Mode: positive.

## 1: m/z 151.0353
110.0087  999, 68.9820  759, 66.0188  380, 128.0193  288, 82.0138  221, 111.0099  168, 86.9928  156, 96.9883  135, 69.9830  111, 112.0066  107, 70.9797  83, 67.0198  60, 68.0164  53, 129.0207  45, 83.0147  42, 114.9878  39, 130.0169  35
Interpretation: Likely magnesium adduct ion: MgC5H7N2O2+. It comes off at 1.0 min.

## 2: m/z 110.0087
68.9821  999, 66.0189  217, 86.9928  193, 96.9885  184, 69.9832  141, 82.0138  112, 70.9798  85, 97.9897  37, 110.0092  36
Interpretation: Likely magnesium adduct ion: MgC3H4NO2+. It comes off at 1.1 min.

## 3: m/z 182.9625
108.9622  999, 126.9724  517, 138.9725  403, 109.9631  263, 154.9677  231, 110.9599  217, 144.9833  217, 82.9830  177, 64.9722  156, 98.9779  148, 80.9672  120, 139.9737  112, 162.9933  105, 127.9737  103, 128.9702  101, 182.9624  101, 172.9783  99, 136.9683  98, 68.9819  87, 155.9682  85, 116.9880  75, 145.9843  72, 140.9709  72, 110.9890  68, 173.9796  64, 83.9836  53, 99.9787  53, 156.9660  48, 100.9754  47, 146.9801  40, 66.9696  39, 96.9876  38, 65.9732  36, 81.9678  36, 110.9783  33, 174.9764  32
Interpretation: Likely inorganic or metal-containing ion. It comes off at 1.1 min.

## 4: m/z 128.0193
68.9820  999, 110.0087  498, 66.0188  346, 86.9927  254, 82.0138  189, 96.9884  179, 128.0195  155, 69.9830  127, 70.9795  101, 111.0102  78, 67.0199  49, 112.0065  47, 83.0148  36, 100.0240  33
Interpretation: Likely magnesium adduct ion: MgC3H6NO3+. It comes off at 1.1 min.

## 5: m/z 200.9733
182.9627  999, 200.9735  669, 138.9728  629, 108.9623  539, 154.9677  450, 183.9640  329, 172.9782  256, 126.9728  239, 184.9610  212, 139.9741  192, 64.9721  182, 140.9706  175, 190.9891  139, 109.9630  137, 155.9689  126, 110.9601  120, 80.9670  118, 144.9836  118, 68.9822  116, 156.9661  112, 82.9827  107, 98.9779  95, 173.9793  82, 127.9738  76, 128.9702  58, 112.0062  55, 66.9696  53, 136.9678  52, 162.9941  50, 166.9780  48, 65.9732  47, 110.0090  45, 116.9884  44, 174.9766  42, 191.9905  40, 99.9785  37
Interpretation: Likely inorganic or metal-containing ion. It comes off at 1.1 min.

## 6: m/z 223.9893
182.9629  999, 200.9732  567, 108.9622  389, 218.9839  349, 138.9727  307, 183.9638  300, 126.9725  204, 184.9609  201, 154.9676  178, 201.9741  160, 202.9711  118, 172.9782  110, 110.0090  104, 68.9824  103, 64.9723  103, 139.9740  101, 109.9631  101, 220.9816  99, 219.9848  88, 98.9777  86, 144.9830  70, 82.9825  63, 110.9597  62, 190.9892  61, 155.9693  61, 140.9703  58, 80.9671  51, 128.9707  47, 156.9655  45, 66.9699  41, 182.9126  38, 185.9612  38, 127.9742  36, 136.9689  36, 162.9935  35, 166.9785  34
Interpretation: Likely inorganic or metal-containing ion. It comes off at 1.1 min.

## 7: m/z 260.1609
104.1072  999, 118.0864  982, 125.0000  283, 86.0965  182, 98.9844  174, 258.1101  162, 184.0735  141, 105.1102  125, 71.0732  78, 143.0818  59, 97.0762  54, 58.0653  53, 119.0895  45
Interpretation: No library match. Candidate ion formulas, none certain: C11H22N3O4+ (score 0.26, explains 66%). Small ions: 143.0818 C6H11N2O2+, 118.0864 C5H12NO2+, 104.1072 C5H14NO+, 97.0762 C5H9N2+, 86.0965 C5H12N+, 58.0653 C3H8N+. It comes off at 1.3 min.

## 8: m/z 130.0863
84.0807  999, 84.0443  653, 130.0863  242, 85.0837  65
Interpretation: Tentatively Pipecolic acid, O=C(O)C1CCCCN1 (C6H11NO2, [M+H]+). Class: Carboxylic acids and derivatives. It comes off at 1.4 min.
Ranked candidates for C6H11NO2 [M+H]+: Pipecolic acid, O=C(O)C1CCCCN1 0.70; other 0.30
Peaks: 130.0863 C6H12NO2+ precursor; 84.0807 C5H10N+ loss of CH2O2; 84.0443 C4H6NO+ loss of C2H6O

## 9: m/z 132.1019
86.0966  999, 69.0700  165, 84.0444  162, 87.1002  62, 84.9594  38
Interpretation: Tentatively Leucine, CC(C)CC(N)C(=O)O or a related isomer (C6H13NO2, [M+H]+). It comes off at 1.7 min.
Ranked candidates for C6H13NO2 [M+H]+: Leucine, CC(C)CC(N)C(=O)O 0.62; Isoleucine, CCC(C)C(N)C(=O)O 0.05; other 0.33
Peaks: 86.0966 C5H12N+ loss of CH2O2; 84.0444 C4H6NO+ loss of C2H8O; 69.0700 C5H9+ loss of CH5NO2

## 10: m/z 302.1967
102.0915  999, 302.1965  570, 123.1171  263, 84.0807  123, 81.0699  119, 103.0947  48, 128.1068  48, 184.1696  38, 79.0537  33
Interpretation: Tentatively CC1(C)CC(OC(=O)CCC(=O)O)CC(C)(C)N1CCO (C15H27NO5, [M+H]+). It comes off at 5.9 min.
Ranked candidates for C15H27NO5 [M+H]+: CC1(C)CC(OC(=O)CCC(=O)O)CC(C)(C)N1CCO 0.66; CC1(C)CC(O)CC(C)(C)N1CCOC(=O)CCC(=O)O 0.05; CCON1C(C)(C)CC(OC(=O)CCC(=O)O)CC1(C)C 0.04; CC(O)N1C(C)(C)CC(OC(=O)CCC(=O)O)CC1(C)C 0.03; other 0.22
Peaks: 302.1965 C15H28NO5+ precursor; 128.1068 C7H14NO+ loss of C8H14O4; 123.1171 C9H15+ loss of C6H13NO5; 102.0915 C5H12NO+; 84.0807 C5H10N+; 81.0699 C6H9+

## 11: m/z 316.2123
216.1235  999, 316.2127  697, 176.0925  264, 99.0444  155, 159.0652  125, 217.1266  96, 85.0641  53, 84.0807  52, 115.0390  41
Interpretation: Tentatively COC(=O)CCC(=O)OCCN1C(C)(C)CC(O)CC1(C)C (C16H29NO5, [M+H]+). It comes off at 6.6 min.
Ranked candidates for C16H29NO5 [M+H]+: COC(=O)CCC(=O)OCCN1C(C)(C)CC(O)CC1(C)C 0.64; C=C(CC(=O)OC)OOCCN1C(C)(C)CC(O)CC1(C)C 0.06; COC(=O)CCC(=O)OCCN1C(C)(C)CCC(O)C1(C)C 0.03; other 0.27
Peaks: 316.2127 C16H30NO5+ precursor; 216.1235 C10H18NO4+ loss of C6H12O; 176.0925 C7H14NO4+ loss of C9H16O; 159.0652 C7H11O4+ loss of C9H19NO; 115.0390 C5H7O3+; 99.0444 C5H7O2+; 85.0641 C5H9O+; 84.0807 C5H10N+

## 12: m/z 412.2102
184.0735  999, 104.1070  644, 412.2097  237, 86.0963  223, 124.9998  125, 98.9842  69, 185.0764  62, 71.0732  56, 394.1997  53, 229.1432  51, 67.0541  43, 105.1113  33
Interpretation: A weak lead: LPC 9:1;O, C17H34NO8P, [M+H]+. It comes off at 8.4 min.
Peaks: 412.2097 C17H35NO8P+ precursor; 394.1997 C17H33NO7P+ loss of H2O; 229.1432 C12H21O4+ loss of C5H14NO4P; 184.0735 C5H15NO4P+; 124.9998 C2H6O4P+; 104.1070 C5H14NO+; 98.9842 H4O4P+; 86.0963 C5H12N+; 67.0541 C5H7+

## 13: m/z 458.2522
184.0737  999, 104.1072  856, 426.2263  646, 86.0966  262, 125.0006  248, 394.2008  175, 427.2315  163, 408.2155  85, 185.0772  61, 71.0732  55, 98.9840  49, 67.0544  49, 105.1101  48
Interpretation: Best ion formula, uncertain: C19H41NO9P+. It comes off at 9.7 min.
Peaks: 426.2263 C18H37NO8P+ loss of CH4O; 408.2155 C18H35NO7P+ loss of CH6O2; 394.2008 C17H33NO7P+ loss of C2H8O2; 184.0737 C5H15NO4P+; 125.0006 C2H6O4P+; 104.1072 C5H14NO+; 98.9840 H4O4P+; 86.0966 C5H12N+; 67.0544 C5H7+

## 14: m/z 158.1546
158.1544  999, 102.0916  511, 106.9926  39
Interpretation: Likely formula C9H19NO ([M+H]+, ion C9H20NO+). This scan alone may not settle the call. It comes off at 12.1 min.
Peaks: 158.1544 C9H20NO+ precursor; 102.0916 C5H12NO+ loss of C4H8

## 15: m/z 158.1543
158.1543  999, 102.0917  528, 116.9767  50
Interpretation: Likely formula C9H19NO ([M+H]+, ion C9H20NO+). This scan alone may not settle the call. It comes off at 12.2 min.
Peaks: 158.1543 C9H20NO+ precursor; 102.0917 C5H12NO+ loss of C4H8

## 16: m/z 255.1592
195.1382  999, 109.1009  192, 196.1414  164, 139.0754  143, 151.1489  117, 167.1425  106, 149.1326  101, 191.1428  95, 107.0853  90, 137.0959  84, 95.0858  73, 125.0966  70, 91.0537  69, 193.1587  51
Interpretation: Likely formula C14H22O4 ([M+H]+, ion C14H23O4+). It comes off at 12.2 min.
Peaks: 195.1382 C12H19O2+ loss of C2H4O2; 193.1587 C13H21O+ loss of CH2O3; 191.1428 C13H19O+ loss of CH2O2 + H2O; 167.1425 C11H19O+ loss of C3H4O3; 151.1489 C11H19+ loss of C3H4O4; 149.1326 C11H17+ loss of C3H6O4; 139.0754 C8H11O2+ loss of C6H12O2; 137.0959 C9H13O+ loss of C5H10O3; 125.0966 C8H13O+ loss of C6H10O3; 109.1009 C8H13+ loss of C6H10O4; 107.0853 C8H11+ loss of C6H12O4; 95.0858 C7H11+ loss of C7H12O4; 91.0537 C7H7+ loss of C7H16O4

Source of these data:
Sample origin: Pseudo-nitzschia multistriata
Instrument: Bruker Daltonics maXis series
Medium: artificial sea water
Material: cell pellet endo-metabolites
Dataset: MetaboLights MTBLS1714 - GNPS A metabolomics exploration of the sexual phase in the marine diatom Pseudo-nitzschia multistriata
Accession: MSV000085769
